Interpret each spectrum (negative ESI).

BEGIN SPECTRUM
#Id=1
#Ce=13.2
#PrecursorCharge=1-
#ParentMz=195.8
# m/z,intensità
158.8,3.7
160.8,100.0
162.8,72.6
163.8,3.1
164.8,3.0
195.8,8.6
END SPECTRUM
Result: Reads as inorganic or metal-containing ion. A better scan would help confirm this. Estimated probability 0.77. It comes off at 8.5 min.

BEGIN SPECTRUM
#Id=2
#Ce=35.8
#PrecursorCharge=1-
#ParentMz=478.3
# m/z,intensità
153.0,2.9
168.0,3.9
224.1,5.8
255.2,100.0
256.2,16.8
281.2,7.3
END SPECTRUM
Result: Best ion formula, uncertain: C23H43NO7P-. The selected precursor is its M+2 isotope peak. It comes off at 8.7 min.

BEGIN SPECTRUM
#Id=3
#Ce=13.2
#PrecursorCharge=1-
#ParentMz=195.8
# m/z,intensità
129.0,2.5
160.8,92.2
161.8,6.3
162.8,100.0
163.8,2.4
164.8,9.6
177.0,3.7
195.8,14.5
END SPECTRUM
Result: Reads as inorganic or metal-containing ion. A better scan would help confirm this. Estimated probability 0.78. It comes off at 8.7 min.

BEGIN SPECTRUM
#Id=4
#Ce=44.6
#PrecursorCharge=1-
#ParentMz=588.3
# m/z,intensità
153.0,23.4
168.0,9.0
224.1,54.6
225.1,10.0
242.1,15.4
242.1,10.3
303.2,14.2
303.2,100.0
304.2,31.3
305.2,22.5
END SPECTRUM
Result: Best ion formula, uncertain: C27H52NNaO9P-. Another ion of the same compound would help confirm this. Estimated probability 0.68. It comes off at 8.7 min.

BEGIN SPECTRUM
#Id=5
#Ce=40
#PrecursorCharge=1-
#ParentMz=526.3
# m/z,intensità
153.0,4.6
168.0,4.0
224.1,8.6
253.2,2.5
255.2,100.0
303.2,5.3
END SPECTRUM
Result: Ion formula C25H46NNaO7P-; adduct and structure open. Another ion of the same compound would help confirm this. It comes off at 8.7 min.

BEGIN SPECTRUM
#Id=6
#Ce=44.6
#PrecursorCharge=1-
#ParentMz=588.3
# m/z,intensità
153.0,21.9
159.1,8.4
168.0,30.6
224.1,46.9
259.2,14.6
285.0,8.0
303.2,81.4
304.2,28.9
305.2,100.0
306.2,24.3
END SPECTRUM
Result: Best ion formula, uncertain: C27H52NNaO9P-. Another ion of the same compound would help confirm this. Estimated probability 0.64. It comes off at 8.9 min.

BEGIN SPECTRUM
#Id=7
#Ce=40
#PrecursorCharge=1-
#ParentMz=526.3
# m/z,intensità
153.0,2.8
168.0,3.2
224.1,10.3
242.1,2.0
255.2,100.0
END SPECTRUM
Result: Ion formula C25H46NNaO7P-; adduct and structure open. Another ion of the same compound would help confirm this. It comes off at 8.9 min.

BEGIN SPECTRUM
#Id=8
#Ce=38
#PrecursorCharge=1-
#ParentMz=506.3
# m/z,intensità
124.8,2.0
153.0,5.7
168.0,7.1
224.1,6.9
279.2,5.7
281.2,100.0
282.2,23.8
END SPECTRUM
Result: Best ion formula, uncertain: C25H47NO7P-. The selected precursor is its M+2 isotope peak. It comes off at 9.0 min.

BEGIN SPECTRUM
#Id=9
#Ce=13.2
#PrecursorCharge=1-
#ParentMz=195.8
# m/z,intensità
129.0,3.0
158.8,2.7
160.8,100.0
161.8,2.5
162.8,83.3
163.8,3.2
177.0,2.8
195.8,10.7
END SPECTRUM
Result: Reads as inorganic or metal-containing ion. A better scan would help confirm this. Estimated probability 0.76. It comes off at 9.2 min.

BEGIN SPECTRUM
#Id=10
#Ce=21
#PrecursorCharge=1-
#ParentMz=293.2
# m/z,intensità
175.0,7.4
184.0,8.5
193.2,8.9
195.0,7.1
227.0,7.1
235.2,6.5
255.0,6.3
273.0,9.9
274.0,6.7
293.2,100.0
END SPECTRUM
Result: Best ion formula, uncertain: C17H25O4-. A better scan would help confirm this. It comes off at 9.2 min.

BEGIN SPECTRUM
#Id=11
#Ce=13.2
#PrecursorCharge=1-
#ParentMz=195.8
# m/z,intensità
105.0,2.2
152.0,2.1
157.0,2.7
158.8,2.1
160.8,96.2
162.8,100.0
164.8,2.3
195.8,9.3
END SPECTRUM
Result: Reads as inorganic or metal-containing ion. A better scan would help confirm this. Estimated probability 0.77. It comes off at 9.6 min.

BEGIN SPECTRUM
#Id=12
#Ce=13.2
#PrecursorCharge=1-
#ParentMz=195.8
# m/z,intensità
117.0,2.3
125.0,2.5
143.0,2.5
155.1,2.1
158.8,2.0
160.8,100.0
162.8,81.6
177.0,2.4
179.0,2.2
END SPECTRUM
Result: Reads as inorganic or metal-containing ion. A better scan would help confirm this. Estimated probability 0.74. It comes off at 9.7 min.

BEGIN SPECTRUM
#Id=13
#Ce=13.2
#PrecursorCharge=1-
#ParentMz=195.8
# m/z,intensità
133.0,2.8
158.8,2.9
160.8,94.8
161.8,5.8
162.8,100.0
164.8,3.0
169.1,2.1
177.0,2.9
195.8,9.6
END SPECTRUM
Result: Reads as inorganic or metal-containing ion. A better scan would help confirm this. Estimated probability 0.77. It comes off at 9.9 min.

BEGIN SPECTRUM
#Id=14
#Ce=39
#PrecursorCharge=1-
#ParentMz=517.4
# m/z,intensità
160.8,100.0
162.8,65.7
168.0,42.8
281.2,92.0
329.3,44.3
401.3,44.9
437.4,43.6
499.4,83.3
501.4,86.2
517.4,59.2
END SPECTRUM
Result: Best ion formula, uncertain: C30H54NaO5-. Another ion of the same compound would help confirm this. It comes off at 10.0 min.

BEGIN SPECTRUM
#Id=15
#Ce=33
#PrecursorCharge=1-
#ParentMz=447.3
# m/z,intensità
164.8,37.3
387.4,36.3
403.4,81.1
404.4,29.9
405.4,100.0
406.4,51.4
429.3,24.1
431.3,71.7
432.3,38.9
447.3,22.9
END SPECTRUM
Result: Best ion formula, uncertain: C28H47O4-. A better scan would help confirm this. It comes off at 10.1 min.

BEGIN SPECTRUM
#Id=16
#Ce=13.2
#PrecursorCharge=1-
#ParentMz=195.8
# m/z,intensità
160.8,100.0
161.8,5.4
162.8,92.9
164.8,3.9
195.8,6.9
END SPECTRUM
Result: Reads as inorganic or metal-containing ion. A better scan would help confirm this. Estimated probability 0.74. It comes off at 10.2 min.

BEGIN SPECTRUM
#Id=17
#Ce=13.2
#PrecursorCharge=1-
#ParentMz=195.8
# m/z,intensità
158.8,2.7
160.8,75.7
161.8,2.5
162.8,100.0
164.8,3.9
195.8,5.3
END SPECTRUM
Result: Reads as inorganic or metal-containing ion. A better scan would help confirm this. Estimated probability 0.75. It comes off at 10.4 min.

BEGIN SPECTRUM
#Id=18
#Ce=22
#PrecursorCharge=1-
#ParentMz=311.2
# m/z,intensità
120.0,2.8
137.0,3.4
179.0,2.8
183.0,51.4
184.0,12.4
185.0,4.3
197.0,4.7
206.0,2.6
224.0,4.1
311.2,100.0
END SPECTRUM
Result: Best ion formula, uncertain: C20H23O3-. A better scan would help confirm this. It comes off at 10.4 min.

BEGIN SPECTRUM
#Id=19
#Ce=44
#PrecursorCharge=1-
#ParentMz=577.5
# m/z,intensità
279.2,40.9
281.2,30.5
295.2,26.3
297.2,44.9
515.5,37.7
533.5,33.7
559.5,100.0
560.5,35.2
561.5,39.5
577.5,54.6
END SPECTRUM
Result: Ion formula C36H63O5-; adduct and structure open. The selected precursor is its M+2 isotope peak. It comes off at 10.5 min.

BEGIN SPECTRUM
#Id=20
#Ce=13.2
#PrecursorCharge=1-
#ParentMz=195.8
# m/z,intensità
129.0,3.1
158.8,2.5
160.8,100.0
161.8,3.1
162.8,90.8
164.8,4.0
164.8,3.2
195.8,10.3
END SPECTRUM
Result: Reads as inorganic or metal-containing ion. A better scan would help confirm this. Estimated probability 0.77. It comes off at 10.6 min.

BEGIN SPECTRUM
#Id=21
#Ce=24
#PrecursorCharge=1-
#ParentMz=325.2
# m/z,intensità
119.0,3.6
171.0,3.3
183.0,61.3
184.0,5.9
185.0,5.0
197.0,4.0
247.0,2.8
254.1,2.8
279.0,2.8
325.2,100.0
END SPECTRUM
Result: Best ion formula, uncertain: C21H25O3-. A better scan would help confirm this. Estimated probability 0.80. It comes off at 10.6 min.

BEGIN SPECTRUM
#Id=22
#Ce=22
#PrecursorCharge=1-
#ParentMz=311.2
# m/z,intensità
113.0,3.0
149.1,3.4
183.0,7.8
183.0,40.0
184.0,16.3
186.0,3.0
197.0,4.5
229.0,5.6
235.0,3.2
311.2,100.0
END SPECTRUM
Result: Best ion formula, uncertain: C20H23O3-. A better scan would help confirm this. Estimated probability 0.85. It comes off at 10.6 min.

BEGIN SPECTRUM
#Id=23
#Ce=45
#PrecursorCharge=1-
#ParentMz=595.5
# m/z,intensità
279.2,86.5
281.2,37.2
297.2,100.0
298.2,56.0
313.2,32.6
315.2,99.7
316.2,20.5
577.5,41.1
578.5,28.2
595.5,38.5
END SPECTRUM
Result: Best ion formula, uncertain: C36H65O6-. The selected precursor is its M+2 isotope peak. It comes off at 10.7 min.

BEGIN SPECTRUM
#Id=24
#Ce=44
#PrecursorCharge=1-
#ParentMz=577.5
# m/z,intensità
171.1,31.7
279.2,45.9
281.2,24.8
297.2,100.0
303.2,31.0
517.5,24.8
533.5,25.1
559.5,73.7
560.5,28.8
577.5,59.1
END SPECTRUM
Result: Ion formula C36H63O5-; adduct and structure open. The selected precursor is its M+2 isotope peak. It comes off at 10.7 min.

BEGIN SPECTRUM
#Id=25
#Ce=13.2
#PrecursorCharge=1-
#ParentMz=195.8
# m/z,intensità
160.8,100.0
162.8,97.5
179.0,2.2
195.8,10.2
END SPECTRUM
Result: Reads as inorganic or metal-containing ion. A better scan would help confirm this. Estimated probability 0.77. It comes off at 10.8 min.

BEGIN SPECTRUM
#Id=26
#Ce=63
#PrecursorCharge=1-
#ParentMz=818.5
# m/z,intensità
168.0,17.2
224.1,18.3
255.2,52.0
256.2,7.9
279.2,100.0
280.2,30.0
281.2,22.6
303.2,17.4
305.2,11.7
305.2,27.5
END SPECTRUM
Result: Best ion formula, uncertain: C44H78NNaO9P-. Another ion of the same compound would help confirm this. It comes off at 11.0 min.

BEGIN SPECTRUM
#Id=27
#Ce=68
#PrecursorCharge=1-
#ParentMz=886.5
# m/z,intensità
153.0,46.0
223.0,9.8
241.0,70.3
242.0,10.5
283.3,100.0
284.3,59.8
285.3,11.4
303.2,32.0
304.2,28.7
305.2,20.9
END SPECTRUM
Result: Best ion formula, uncertain: C47H82O13P-. The selected precursor is its M+1 isotope peak. It comes off at 11.2 min.

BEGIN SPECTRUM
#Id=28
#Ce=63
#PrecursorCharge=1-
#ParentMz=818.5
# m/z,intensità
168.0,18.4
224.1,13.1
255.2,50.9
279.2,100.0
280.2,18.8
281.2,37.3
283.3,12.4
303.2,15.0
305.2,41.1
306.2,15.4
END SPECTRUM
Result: Best ion formula, uncertain: C44H78NNaO9P-. Another ion of the same compound would help confirm this. It comes off at 11.2 min.

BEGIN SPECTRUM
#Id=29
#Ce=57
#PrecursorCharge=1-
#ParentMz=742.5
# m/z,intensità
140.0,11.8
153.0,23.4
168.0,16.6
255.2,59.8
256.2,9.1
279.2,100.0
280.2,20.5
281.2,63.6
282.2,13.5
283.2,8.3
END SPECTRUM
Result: Best ion formula, uncertain: C41H75NO8P-. The selected precursor is its M+2 isotope peak. It comes off at 11.3 min.

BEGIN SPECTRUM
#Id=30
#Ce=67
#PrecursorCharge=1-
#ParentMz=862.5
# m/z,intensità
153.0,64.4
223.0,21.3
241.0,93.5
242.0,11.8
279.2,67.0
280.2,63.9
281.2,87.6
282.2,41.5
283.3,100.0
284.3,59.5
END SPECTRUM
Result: Best ion formula, uncertain: C45H82ClNO10P-. Another ion of the same compound would help confirm this. Estimated probability 0.86. It comes off at 11.4 min.

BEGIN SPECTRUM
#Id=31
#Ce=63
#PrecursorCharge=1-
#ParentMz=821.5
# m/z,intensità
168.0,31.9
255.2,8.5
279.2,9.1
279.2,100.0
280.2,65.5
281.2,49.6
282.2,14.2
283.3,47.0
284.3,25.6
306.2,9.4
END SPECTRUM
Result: Best ion formula, uncertain: C43H82O12P-. The call may need more than this one scan. It comes off at 11.6 min.

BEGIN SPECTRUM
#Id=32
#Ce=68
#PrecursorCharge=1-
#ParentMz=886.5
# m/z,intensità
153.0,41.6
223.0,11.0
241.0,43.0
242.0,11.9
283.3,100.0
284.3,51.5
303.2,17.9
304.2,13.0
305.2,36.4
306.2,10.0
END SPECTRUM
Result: Ion formula C47H82O13P-; adduct and structure open. The selected precursor is its M+1 isotope peak. It comes off at 11.6 min.

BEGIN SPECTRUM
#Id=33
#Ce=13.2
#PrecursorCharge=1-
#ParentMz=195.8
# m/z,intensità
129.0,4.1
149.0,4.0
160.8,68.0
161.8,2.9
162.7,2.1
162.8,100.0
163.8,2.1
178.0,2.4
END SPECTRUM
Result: Reads as inorganic or metal-containing ion. A better scan would help confirm this. Estimated probability 0.78. It comes off at 12.6 min.

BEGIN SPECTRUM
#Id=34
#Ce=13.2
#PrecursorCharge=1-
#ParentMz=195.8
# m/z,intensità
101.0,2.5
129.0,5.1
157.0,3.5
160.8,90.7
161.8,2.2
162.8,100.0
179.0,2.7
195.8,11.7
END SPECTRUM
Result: Reads as inorganic or metal-containing ion. A better scan would help confirm this. Estimated probability 0.77. It comes off at 12.7 min.

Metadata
Organism: Homo sapiens
Acquired on: Agilent 6550 QTOF
Study design: Case-control metabolomics of follicular fluid from women undergoing IVF, comparing women with unexplained infertility to controls whose male partners had abnormal semen parameters. Samples were analysed by HILIC and reversed-phase LC-MS/MS in positive and negative modes.
Material: follicular fluid
Method: RPLC negative mode
This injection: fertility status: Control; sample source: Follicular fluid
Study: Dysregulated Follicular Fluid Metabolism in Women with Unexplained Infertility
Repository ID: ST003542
